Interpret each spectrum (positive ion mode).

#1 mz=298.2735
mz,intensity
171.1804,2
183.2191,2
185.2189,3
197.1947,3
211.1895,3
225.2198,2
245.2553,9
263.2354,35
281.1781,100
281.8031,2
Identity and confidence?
Tentative composition C18H36NO2+. Much of the strong signal is not assigned to this ion. Retention 6.3 min.

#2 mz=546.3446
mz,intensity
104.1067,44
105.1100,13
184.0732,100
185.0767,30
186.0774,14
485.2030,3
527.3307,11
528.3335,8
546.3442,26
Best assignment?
Tentative composition C28H51NO7P+. What was isolated is the M+2 isotope of that ion. Retention 6.7 min.

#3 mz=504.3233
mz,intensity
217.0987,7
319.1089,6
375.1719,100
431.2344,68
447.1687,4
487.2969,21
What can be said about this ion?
Tentative composition C29H47NO4P+. Retention 5.4 min.
Structure candidates for C29H43O4P [M+NH4]+, most likely first: CC(C)(C)c1cc2c(c(C(C)(C)C)c1)OP(=O)(O)Oc1c(cc(C(C)(C)C)cc1C(C)(C)C)C2 (0.47) | not listed (0.53)
Assigned peaks: 487.2969 = C29H44O4P+ | 431.2344 = C25H36O4P+ | 375.1719 = C21H28O4P+ | 319.1089 = C17H20O4P+ | 217.0987 = C10H18O3P+

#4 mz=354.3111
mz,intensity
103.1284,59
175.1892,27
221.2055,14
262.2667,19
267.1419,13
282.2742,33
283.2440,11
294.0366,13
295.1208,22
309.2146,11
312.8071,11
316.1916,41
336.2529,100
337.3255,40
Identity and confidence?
Likely siloxane background ion. This scan alone may not settle the call. Retention 5.2 min.

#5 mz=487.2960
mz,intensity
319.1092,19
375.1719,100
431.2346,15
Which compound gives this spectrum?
Tentatively CC(C)(C)c1cc2c(c(C(C)(C)C)c1)OP(=O)(O)Oc1c(cc(C(C)(C)C)cc1C(C)(C)C)C2 (C29H43O4P, [M+H]+). Retention 5.8 min.
Structure candidates for C29H43O4P [M+H]+, most likely first: CC(C)(C)c1cc2c(c(C(C)(C)C)c1)OP(=O)(O)Oc1c(cc(C(C)(C)C)cc1C(C)(C)C)C2 (0.54) | CC(C)(C)c1ccc2c(C(C)(C)C)c1Cc1c(C(C)(C)C)ccc(c1C(C)(C)C)OP(=O)(O)O2 (0.04) | COP1(=O)Oc2c(cc(C(C)(C)C)cc2C(C)(C)C)-c2cc(C(C)(C)C)cc(C(C)(C)C)c2O1 (0.04) | CC(C)(C)c1cc2c(c(C(C)(C)C)c1)Cc1c(cc(C(C)(C)C)cc1C(C)(C)C)OP(=O)(O)O2 (0.04) | not listed (0.34)
Assigned peaks: 431.2346 = C25H36O4P+ | 375.1719 = C21H28O4P+ | 319.1092 = C17H20O4P+

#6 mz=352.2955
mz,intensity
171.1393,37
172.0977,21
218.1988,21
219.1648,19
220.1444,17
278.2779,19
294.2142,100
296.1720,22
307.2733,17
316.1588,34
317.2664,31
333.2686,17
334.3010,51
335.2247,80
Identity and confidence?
Tentative composition C20H38N3O2+. This scan alone may not settle the call. Much of the strong signal is not assigned to this ion. Retention 5.4 min.

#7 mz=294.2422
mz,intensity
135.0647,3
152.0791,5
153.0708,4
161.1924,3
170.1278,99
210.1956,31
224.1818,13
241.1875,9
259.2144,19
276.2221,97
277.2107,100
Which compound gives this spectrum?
The ion is C18H32NO2+. This scan alone may not settle the call. Much of the strong signal is not assigned to this ion. Retention 5.4 min.

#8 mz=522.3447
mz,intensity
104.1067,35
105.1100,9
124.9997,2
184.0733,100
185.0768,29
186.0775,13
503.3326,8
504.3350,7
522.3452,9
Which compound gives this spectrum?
Likely the lipid LPC 18:2 (C26H50NO7P, [M+H]+). What was isolated is the M+2 isotope of that ion. Retention 6.7 min.

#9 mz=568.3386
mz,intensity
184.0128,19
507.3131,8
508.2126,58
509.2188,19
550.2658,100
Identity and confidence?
The ion is C30H51NO7P+. This scan alone may not settle the call. Much of the strong signal is not assigned to this ion. Retention 6.6 min.

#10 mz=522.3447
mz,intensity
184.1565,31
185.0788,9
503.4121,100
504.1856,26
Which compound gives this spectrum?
The ion is C26H51NO7P+. What was isolated is the M+2 isotope of that ion. Retention 6.7 min.

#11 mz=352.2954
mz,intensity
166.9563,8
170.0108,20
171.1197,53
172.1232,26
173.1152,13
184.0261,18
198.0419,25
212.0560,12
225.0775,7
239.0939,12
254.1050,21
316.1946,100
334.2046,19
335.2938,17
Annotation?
Tentative composition C20H38N3O2+. This scan alone may not settle the call. Retention 5.0 min.

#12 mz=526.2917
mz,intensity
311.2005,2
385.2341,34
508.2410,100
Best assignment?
The ion is C27H45NO7P+. This scan alone may not settle the call. Much of the strong signal is not assigned to this ion. Retention 6.7 min.

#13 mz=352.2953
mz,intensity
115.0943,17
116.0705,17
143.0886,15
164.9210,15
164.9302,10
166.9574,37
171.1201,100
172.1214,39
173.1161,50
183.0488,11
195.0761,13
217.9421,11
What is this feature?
Tentative composition C20H38N3O2+. This scan alone may not settle the call. Retention 5.6 min.

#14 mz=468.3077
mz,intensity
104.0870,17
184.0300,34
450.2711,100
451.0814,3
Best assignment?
The ion is C22H47NO7P+. This scan alone may not settle the call. Retention 6.1 min.

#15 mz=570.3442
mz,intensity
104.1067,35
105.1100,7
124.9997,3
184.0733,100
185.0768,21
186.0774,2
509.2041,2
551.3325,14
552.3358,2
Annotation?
Tentatively the lipid LPC 22:6 (C30H50NO7P, [M+H]+). What was isolated is the M+2 isotope of that ion. Retention 6.5 min.

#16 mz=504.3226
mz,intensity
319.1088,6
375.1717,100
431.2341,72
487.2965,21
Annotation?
Tentative composition C29H47NO4P+. Retention 5.8 min.
Structure candidates for C29H43O4P [M+NH4]+, most likely first: CC(C)(C)c1cc2c(c(C(C)(C)C)c1)OP(=O)(O)Oc1c(cc(C(C)(C)C)cc1C(C)(C)C)C2 (0.47) | not listed (0.53)
Assigned peaks: 487.2965 = C29H44O4P+ | 431.2341 = C25H36O4P+ | 375.1717 = C21H28O4P+ | 319.1088 = C17H20O4P+

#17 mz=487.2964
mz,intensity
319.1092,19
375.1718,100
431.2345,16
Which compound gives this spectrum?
Tentatively CC(C)(C)c1cc2c(c(C(C)(C)C)c1)OP(=O)(O)Oc1c(cc(C(C)(C)C)cc1C(C)(C)C)C2 (C29H43O4P, [M+H]+). Likely class: Organic phosphoric acids and derivatives. Retention 5.3 min.
Structure candidates for C29H43O4P [M+H]+, most likely first: CC(C)(C)c1cc2c(c(C(C)(C)C)c1)OP(=O)(O)Oc1c(cc(C(C)(C)C)cc1C(C)(C)C)C2 (0.54) | CC(C)(C)c1ccc2c(C(C)(C)C)c1Cc1c(C(C)(C)C)ccc(c1C(C)(C)C)OP(=O)(O)O2 (0.04) | COP1(=O)Oc2c(cc(C(C)(C)C)cc2C(C)(C)C)-c2cc(C(C)(C)C)cc(C(C)(C)C)c2O1 (0.04) | CC(C)(C)c1cc2c(c(C(C)(C)C)c1)Cc1c(cc(C(C)(C)C)cc1C(C)(C)C)OP(=O)(O)O2 (0.04) | not listed (0.34)
Assigned peaks: 431.2345 = C25H36O4P+ | 375.1718 = C21H28O4P+ | 319.1092 = C17H20O4P+

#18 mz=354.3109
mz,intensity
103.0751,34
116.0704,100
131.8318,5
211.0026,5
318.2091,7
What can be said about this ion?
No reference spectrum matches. Formula candidates: C20H40N3O2+ (69% of fragment height). If right, neutral C20H39N3O2, [M+H]+. Assuming C20H40N3O2+: peaks explained: 116.0704 C5H10NO2+, 103.0751 C5H11O2+. Retention 6.2 min.

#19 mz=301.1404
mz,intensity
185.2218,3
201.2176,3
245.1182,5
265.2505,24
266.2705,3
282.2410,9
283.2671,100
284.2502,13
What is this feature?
Tentative composition C16H22NaO4+. This ion alone may not settle the call. Retention 6.3 min.

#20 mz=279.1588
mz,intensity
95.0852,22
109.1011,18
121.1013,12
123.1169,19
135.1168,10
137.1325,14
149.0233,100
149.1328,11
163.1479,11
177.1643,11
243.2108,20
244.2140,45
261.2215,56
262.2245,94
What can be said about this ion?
Ion C16H23O4+, likely [M+H]+ of C16H22O4; structure open. Retention 5.4 min.
Structure candidates for C16H22O4 [M+H]+, most likely first: Dibutyl phthalate, CCCCOC(=O)c1ccccc1C(=O)OCCCC (0.14) | Diisobutyl phthalate, CC(C)COC(=O)c1ccccc1C(=O)OCC(C)C (0.11) | MEHP, CCCCC(CC)COC(=O)c1ccccc1C(=O)O (0.04) | Octyl hydrogen phthalate, CCCCCCCCOC(=O)c1ccccc1C(=O)O (0.03) | not listed (0.68)
Assigned peaks: 177.1643 = C13H21+ | 163.1479 = C12H19+ | 149.1328 = C11H17+ | 149.0233 = C8H5O3+ | 137.1325 = C10H17+ | 135.1168 = C10H15+ | 123.1169 = C9H15+ | 121.1013 = C9H13+ | 109.1011 = C8H13+ | 95.0852 = C7H11+

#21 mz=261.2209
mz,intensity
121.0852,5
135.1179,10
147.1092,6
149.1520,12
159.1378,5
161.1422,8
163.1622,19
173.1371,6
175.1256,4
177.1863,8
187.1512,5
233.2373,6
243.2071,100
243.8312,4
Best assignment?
Tentative composition C18H29O+. Retention 5.3 min.

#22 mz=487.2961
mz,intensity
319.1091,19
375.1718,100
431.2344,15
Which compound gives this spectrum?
Tentatively CC(C)(C)c1cc2c(c(C(C)(C)C)c1)OP(=O)(O)Oc1c(cc(C(C)(C)C)cc1C(C)(C)C)C2 (C29H43O4P, [M+H]+). Likely class: Organic phosphoric acids and derivatives. Retention 5.6 min.
Structure candidates for C29H43O4P [M+H]+, most likely first: CC(C)(C)c1cc2c(c(C(C)(C)C)c1)OP(=O)(O)Oc1c(cc(C(C)(C)C)cc1C(C)(C)C)C2 (0.54) | CC(C)(C)c1ccc2c(C(C)(C)C)c1Cc1c(C(C)(C)C)ccc(c1C(C)(C)C)OP(=O)(O)O2 (0.04) | COP1(=O)Oc2c(cc(C(C)(C)C)cc2C(C)(C)C)-c2cc(C(C)(C)C)cc(C(C)(C)C)c2O1 (0.04) | CC(C)(C)c1cc2c(c(C(C)(C)C)c1)Cc1c(cc(C(C)(C)C)cc1C(C)(C)C)OP(=O)(O)O2 (0.04) | not listed (0.34)
Assigned peaks: 431.2344 = C25H36O4P+ | 375.1718 = C21H28O4P+ | 319.1091 = C17H20O4P+

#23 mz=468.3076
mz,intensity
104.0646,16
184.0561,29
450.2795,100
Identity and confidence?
The ion is C22H47NO7P+. This scan alone may not settle the call. Much of the strong signal is not assigned to this ion. Retention 6.2 min.

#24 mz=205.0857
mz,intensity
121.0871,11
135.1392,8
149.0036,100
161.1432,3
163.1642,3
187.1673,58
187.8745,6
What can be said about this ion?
Tentative composition C12H13O3+. This scan alone may not settle the call. Much of the strong signal is not assigned to this ion. Retention 5.0 min.

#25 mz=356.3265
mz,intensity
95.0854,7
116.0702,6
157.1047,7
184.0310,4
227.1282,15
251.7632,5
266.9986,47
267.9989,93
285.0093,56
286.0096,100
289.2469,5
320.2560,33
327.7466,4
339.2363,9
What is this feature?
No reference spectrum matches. No formula scored well. Low-mass fragments fit 116.0702 C5H10NO2+, 95.0854 C7H11+. Retention 6.3 min.

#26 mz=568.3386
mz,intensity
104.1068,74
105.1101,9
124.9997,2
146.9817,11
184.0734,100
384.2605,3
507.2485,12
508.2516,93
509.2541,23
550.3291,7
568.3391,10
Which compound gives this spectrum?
Tentatively the lipid LPC 22:6 (C30H50NO7P, [M+H]+). Retention 6.6 min.
Assigned peaks: 568.3391 = precursor | 550.3291 = C30H49NO6P+ | 184.0734 = C5H15NO4P+ | 104.1068 = C5H14NO+

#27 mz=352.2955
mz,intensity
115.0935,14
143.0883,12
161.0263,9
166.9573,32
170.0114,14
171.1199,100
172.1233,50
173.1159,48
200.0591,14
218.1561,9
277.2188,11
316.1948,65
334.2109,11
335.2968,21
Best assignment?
Tentative composition C20H38N3O2+. This scan alone may not settle the call. Retention 5.3 min.

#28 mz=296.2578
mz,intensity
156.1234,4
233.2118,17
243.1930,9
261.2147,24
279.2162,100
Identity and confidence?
The ion is C18H34NO2+. This scan alone may not settle the call. Much of the strong signal is not assigned to this ion. Retention 6.2 min.

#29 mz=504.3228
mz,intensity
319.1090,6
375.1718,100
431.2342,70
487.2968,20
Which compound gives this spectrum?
Tentative composition C29H47NO4P+. Retention 5.6 min.
Structure candidates for C29H43O4P [M+NH4]+, most likely first: CC(C)(C)c1cc2c(c(C(C)(C)C)c1)OP(=O)(O)Oc1c(cc(C(C)(C)C)cc1C(C)(C)C)C2 (0.47) | not listed (0.53)
Assigned peaks: 487.2968 = C29H44O4P+ | 431.2342 = C25H36O4P+ | 375.1718 = C21H28O4P+ | 319.1090 = C17H20O4P+

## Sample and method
Organism: Homo sapiens
This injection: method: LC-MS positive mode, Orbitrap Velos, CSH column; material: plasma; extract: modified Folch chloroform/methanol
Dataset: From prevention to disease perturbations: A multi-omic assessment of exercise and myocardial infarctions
